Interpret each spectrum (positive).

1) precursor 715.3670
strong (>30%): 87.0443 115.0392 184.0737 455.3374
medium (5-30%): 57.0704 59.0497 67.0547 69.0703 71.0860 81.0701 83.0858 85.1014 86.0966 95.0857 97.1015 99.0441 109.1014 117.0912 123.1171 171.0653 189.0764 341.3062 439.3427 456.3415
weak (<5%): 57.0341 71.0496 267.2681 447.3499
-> Tentative formulas, best first: C39H55O12+ 0.20. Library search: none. It comes off at 2.4 min.

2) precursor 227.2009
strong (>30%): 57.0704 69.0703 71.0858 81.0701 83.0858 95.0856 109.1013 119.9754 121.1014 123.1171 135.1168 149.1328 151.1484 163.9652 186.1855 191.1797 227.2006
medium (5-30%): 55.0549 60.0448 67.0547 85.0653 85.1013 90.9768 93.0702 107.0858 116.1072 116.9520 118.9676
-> Likely formula C14H26O2 ([M+H]+, ion C14H27O2+). It comes off at 2.5 min.
Peaks:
- m/z 55.0549 C4H7+ (loss of C10H20O2)
- m/z 57.0704 C4H9+ (loss of C10H18O2)
- m/z 67.0547 C5H7+ (loss of C9H20O2)
- m/z 69.0703 C5H9+ (loss of C9H18O2)
- m/z 71.0858 C5H11+ (loss of C9H16O2)
- m/z 81.0701 C6H9+ (loss of C8H18O2)
- m/z 83.0858 C6H11+ (loss of C8H16O2)
- m/z 85.0653 C5H9O+ (loss of C9H18O)
- m/z 85.1013 C6H13+ (loss of C8H14O2)
- m/z 93.0702 C7H9+ (loss of C7H18O2)
- m/z 95.0856 C7H11+ (loss of C7H16O2)
- m/z 107.0858 C8H11+ (loss of C6H16O2)
- m/z 109.1013 C8H13+ (loss of C6H14O2)
- m/z 121.1014 C9H13+ (loss of C5H14O2)
- m/z 123.1171 C9H15+ (loss of C5H12O2)
- m/z 149.1328 C11H17+ (loss of C3H10O2)
- m/z 151.1484 C11H19+ (loss of C3H8O2)
- m/z 191.1797 C14H23+ (loss of 2 H2O)
- m/z 227.2006 C14H27O2+ (precursor)

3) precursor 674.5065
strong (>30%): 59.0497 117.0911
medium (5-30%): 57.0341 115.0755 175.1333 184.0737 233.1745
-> Likely PPG (11), CC(O)COC(C)COC(C)COC(C)COC(C)COC(C)COC(C)COC(C)COC(C)COC(C)COC(C)CO (C33H68O12, [M+NH4]+). It comes off at 2.3 min.
Ranked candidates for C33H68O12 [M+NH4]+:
- PPG (11), CC(O)COC(C)COC(C)COC(C)COC(C)COC(C)COC(C)COC(C)COC(C)COC(C)COC(C)CO: 0.79
- not listed: 0.21
Peaks:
- m/z 57.0341 C3H5O+
- m/z 59.0497 C3H7O+
- m/z 115.0755 C6H11O2+
- m/z 117.0911 C6H13O2+
- m/z 175.1333 C9H19O3+
- m/z 184.0737 C9H12O4+•
- m/z 233.1745 C12H25O4+

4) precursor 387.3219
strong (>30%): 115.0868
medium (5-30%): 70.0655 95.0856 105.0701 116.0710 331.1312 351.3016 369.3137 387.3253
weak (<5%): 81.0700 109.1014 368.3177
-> [M+H]+ of C21H42N2O4; a weak lead is 3-hydroxyhexadecanoyl ornithine, CCCCCCCCCCCCCC(O)CC(=O)NC(CCCN)C(=O)O or something close to it. It comes off at 2.3 min.
Ranked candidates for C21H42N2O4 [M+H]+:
- 3-hydroxyhexadecanoyl ornithine, CCCCCCCCCCCCCC(O)CC(=O)NC(CCCN)C(=O)O: 0.27
- not listed: 0.73
Peaks:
- m/z 70.0655 C4H8N+
- m/z 81.0700 C6H9+
- m/z 95.0856 C7H11+
- m/z 105.0701 C8H9+
- m/z 109.1014 C8H13+
- m/z 115.0868 C5H11N2O+
- m/z 116.0710 C5H10NO2+
- m/z 351.3016 C21H39N2O2+ (loss of 2 H2O)
- m/z 369.3137 C21H41N2O3+ (loss of H2O)
- m/z 387.3253 C21H43N2O4+ (precursor)

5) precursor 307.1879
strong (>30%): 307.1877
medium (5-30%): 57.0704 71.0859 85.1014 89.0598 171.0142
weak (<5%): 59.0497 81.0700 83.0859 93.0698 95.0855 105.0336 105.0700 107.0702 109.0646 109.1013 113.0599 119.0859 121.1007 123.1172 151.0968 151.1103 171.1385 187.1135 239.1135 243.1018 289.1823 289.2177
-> Tentative composition C16H28NaO4+. It comes off at 2.4 min.
Peaks:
- m/z 57.0704 C4H9+
- m/z 59.0497 C3H7O+
- m/z 71.0859 C5H11+
- m/z 81.0700 C6H9+
- m/z 83.0859 C6H11+
- m/z 85.1014 C6H13+
- m/z 93.0698 C7H9+
- m/z 95.0855 C7H11+
- m/z 105.0336 C7H5O+
- m/z 105.0700 C8H9+
- m/z 107.0702 C4H11O3+
- m/z 109.0646 C7H9O+ (loss of C9H19NaO3)
- m/z 109.1013 C8H13+ (loss of C8H15NaO4)
- m/z 113.0599 C6H9O2+ (loss of C10H19NaO2)
- m/z 119.0859 C9H11+ (loss of C7H17NaO4)
- m/z 121.1007 C9H13+ (loss of C7H15NaO4)
- m/z 123.1172 C9H15+ (loss of C7H13NaO4)
- m/z 151.0968 C6H15O4+ (loss of C10H13Na)
- m/z 151.1103 C8H16NaO+ (loss of C8H12O3)
- m/z 171.1385 C10H19O2+ (loss of C6H9NaO2)
- m/z 307.1877 C16H28NaO4+ (precursor)

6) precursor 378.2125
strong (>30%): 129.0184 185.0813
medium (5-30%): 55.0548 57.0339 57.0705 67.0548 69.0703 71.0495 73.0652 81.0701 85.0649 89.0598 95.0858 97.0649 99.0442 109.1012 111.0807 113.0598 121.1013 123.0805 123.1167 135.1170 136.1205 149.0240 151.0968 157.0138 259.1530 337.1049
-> Tentative composition C17H32NO8+. It comes off at 2.4 min.
Peaks:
- m/z 55.0548 C4H7+
- m/z 57.0339 C3H5O+
- m/z 57.0705 C4H9+
- m/z 67.0548 C5H7+
- m/z 69.0703 C5H9+
- m/z 71.0495 C4H7O+
- m/z 73.0652 C4H9O+
- m/z 81.0701 C6H9+
- m/z 85.0649 C5H9O+
- m/z 89.0598 C4H9O2+
- m/z 95.0858 C7H11+
- m/z 97.0649 C6H9O+
- m/z 99.0442 C5H7O2+
- m/z 109.1012 C8H13+
- m/z 111.0807 C7H11O+
- m/z 113.0598 C6H9O2+
- m/z 121.1013 C9H13+
- m/z 123.0805 C8H11O+
- m/z 123.1167 C9H15+
- m/z 129.0184 C5H5O4+
- m/z 135.1170 C10H15+
- m/z 149.0240 C8H5O3+
- m/z 151.0968 C6H15O4+
- m/z 157.0138 C6H5O5+
- m/z 185.0813 C9H13O4+ (loss of C8H19NO4)
- m/z 259.1530 C13H23O5+ (loss of C4H9NO3)

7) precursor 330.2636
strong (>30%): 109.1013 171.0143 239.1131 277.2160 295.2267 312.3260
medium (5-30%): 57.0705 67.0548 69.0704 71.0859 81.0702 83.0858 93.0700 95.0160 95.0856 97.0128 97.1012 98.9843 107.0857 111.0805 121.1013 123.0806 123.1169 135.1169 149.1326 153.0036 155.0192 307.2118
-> Likely formula C18H32O4 ([M+NH4]+, ion C18H36NO4+). It comes off at 2.4 min.
Peaks:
- m/z 57.0705 C4H9+
- m/z 67.0548 C5H7+
- m/z 69.0704 C5H9+
- m/z 71.0859 C5H11+
- m/z 81.0702 C6H9+
- m/z 83.0858 C6H11+
- m/z 93.0700 C7H9+
- m/z 95.0856 C7H11+
- m/z 97.1012 C7H13+
- m/z 107.0857 C8H11+
- m/z 109.1013 C8H13+
- m/z 111.0805 C7H11O+
- m/z 121.1013 C9H13+
- m/z 123.0806 C8H11O+
- m/z 123.1169 C9H15+
- m/z 135.1169 C10H15+ (loss of C8H21NO4)
- m/z 149.1326 C11H17+ (loss of C7H19NO4)
- m/z 277.2160 C18H29O2+ (loss of 2 H2O + NH3)
- m/z 295.2267 C18H31O3+ (loss of H2O + NH3)

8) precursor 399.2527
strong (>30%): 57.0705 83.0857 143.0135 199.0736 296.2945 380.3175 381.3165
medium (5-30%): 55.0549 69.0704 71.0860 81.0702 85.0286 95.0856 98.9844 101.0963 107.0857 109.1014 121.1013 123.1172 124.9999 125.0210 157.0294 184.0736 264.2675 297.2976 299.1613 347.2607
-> Likely Tri(butoxyethyl)phosphate, CCCCOCCOP(=O)(OCCOCCCC)OCCOCCCC (C18H39O7P, [M+H]+). It comes off at 2.5 min.

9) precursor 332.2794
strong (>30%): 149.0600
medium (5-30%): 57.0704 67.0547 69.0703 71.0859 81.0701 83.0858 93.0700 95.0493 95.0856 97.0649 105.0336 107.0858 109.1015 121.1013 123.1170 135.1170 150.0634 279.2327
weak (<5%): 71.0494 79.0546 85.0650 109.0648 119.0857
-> Likely formula C18H34O4 ([M+NH4]+, ion C18H38NO4+). It comes off at 2.3 min.

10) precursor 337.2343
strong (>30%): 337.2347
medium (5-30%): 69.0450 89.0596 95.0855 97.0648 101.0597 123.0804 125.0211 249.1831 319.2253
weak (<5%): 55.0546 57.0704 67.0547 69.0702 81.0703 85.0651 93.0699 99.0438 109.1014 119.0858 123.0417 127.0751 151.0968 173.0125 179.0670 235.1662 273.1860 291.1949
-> Precursor loses H2O to 319.2253. Formula: undetermined. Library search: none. It comes off at 2.3 min.

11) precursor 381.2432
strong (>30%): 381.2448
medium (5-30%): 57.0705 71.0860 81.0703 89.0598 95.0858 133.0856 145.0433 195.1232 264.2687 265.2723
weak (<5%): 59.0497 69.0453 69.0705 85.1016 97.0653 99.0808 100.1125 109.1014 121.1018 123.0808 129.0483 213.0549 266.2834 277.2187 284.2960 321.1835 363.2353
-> Tentative composition C25H33O3+. It comes off at 2.4 min.
Peaks:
- m/z 57.0705 C4H9+
- m/z 59.0497 C3H7O+
- m/z 69.0705 C5H9+
- m/z 71.0860 C5H11+
- m/z 81.0703 C6H9+
- m/z 85.1016 C6H13+
- m/z 95.0858 C7H11+
- m/z 97.0653 C6H9O+
- m/z 99.0808 C6H11O+
- m/z 109.1014 C8H13+
- m/z 121.1018 C9H13+
- m/z 123.0808 C8H11O+
- m/z 213.0549 C13H9O3+ (loss of C12H24)
- m/z 321.1835 C22H25O2+ (loss of C3H8O)
- m/z 381.2448 C25H33O3+ (precursor)

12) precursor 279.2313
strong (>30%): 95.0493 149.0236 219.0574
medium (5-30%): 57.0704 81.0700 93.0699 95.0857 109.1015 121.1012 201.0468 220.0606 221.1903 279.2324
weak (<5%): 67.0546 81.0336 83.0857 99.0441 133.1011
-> Composition C18H31O2+; not identified further. It comes off at 2.3 min.

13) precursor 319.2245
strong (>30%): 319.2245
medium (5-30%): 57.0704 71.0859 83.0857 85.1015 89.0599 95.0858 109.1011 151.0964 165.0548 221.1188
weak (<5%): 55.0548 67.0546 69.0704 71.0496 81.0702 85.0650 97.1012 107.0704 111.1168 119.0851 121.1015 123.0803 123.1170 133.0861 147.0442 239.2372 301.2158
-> Tentative composition C18H32NaO3+. Another ion of the same compound would help confirm this. It comes off at 2.5 min.
Peaks:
- m/z 55.0548 C4H7+
- m/z 57.0704 C4H9+
- m/z 67.0546 C5H7+
- m/z 69.0704 C5H9+
- m/z 71.0496 C4H7O+
- m/z 71.0859 C5H11+
- m/z 81.0702 C6H9+
- m/z 83.0857 C6H11+
- m/z 85.0650 C5H9O+
- m/z 85.1015 C6H13+
- m/z 95.0858 C7H11+
- m/z 97.1012 C7H13+
- m/z 107.0704 C4H11O3+
- m/z 109.1011 C8H13+
- m/z 111.1168 C8H15+
- m/z 119.0851 C9H11+
- m/z 121.1015 C9H13+ (loss of C9H19NaO3)
- m/z 123.0803 C8H11O+ (loss of C10H21NaO2)
- m/z 123.1170 C9H15+ (loss of C9H17NaO3)
- m/z 239.2372 C16H31O+ (loss of C2HNaO2)
- m/z 301.2158 C18H30NaO2+ (loss of H2O)
- m/z 319.2245 C18H32NaO3+ (precursor)

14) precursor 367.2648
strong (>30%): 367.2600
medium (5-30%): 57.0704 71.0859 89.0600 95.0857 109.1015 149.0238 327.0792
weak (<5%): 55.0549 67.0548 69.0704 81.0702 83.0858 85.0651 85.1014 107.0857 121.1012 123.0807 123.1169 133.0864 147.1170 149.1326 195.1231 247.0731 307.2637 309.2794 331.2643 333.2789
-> Precursor loses H2S to 333.2789. Formula: undetermined. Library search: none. It comes off at 2.5 min.

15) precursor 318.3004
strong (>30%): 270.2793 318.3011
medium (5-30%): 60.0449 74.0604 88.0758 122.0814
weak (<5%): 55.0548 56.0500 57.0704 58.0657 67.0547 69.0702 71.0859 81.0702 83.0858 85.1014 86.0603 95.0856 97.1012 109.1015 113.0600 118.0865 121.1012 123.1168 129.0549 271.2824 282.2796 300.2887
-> [M+H]+ of C18H39NO3; a weak lead is N,N-bis(2-hydroxyethyl)tetradecan-1-amine oxide, CCCCCCCCCCCCCC[N+]([O-])(CCO)CCO or something close to it. It comes off at 2.4 min.
Ranked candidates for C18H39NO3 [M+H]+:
- N,N-bis(2-hydroxyethyl)tetradecan-1-amine oxide, CCCCCCCCCCCCCC[N+]([O-])(CCO)CCO: 0.63
- not listed: 0.37
Peaks:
- m/z 55.0548 C4H7+
- m/z 56.0500 C3H6N+
- m/z 57.0704 C4H9+
- m/z 58.0657 C3H8N+
- m/z 60.0449 C2H6NO+
- m/z 67.0547 C5H7+
- m/z 69.0702 C5H9+
- m/z 71.0859 C5H11+
- m/z 74.0604 C3H8NO+
- m/z 81.0702 C6H9+
- m/z 83.0858 C6H11+
- m/z 85.1014 C6H13+
- m/z 86.0603 C4H8NO+
- m/z 88.0758 C4H10NO+
- m/z 95.0856 C7H11+
- m/z 97.1012 C7H13+
- m/z 109.1015 C8H13+
- m/z 113.0600 C6H9O2+
- m/z 118.0865 C5H12NO2+
- m/z 121.1012 C9H13+ (loss of C9H27NO3)
- m/z 122.0814 C4H12NO3+ (loss of C14H28)
- m/z 123.1168 C9H15+ (loss of C9H25NO3)
- m/z 270.2793 C17H36NO+ (loss of CH4O2)
- m/z 282.2796 C18H36NO+ (loss of 2 H2O)
- m/z 300.2887 C18H38NO2+ (loss of H2O)
- m/z 318.3011 C18H40NO3+ (precursor)

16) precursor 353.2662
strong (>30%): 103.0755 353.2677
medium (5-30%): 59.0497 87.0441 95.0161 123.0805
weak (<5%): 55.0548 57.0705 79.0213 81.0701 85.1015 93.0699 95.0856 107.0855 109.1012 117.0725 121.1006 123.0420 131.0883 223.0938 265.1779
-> Formula: undetermined. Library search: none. It comes off at 2.2 min.

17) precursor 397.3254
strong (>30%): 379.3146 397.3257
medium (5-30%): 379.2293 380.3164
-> Precursor loses H2O to 379.3146. Tentative formulas, best first: C23H45N2OS+ 0.28. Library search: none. It comes off at 2.4 min.

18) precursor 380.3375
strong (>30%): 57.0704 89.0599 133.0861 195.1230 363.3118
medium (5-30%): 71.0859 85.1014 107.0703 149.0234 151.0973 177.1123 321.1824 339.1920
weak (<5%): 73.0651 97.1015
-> [M+NH4]+ of C20H42O5; probably 3,6,9,12-Tetraoxatetracosan-1-ol, CCCCCCCCCCCCOCCOCCOCCOCCO or a near isomer. Likely class: Organooxygen compounds. It comes off at 2.5 min.
Ranked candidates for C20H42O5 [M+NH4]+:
- 3,6,9,12-Tetraoxatetracosan-1-ol, CCCCCCCCCCCCOCCOCCOCCOCCO: 0.79
- 2-[2-[2-[2-(3-methylundecoxy)ethoxy]ethoxy]ethoxy]ethanol, CCCCCCCCC(C)CCOCCOCCOCCOCCO: 0.06
- not listed: 0.15
Peaks:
- m/z 57.0704 C4H9+
- m/z 71.0859 C5H11+
- m/z 73.0651 C4H9O+
- m/z 85.1014 C6H13+
- m/z 97.1015 C7H13+
- m/z 107.0703 C4H11O3+
- m/z 151.0973 C6H15O4+
- m/z 195.1230 C8H19O5+ (loss of C12H27N)
- m/z 363.3118 C20H43O5+ (loss of NH3)

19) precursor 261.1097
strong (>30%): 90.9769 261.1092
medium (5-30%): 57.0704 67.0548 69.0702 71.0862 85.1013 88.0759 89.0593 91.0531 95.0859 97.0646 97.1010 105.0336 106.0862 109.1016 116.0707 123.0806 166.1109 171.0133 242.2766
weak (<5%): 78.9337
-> Tentative composition C13H18NaO4+. Another ion of the same compound would help confirm this. It comes off at 2.3 min.
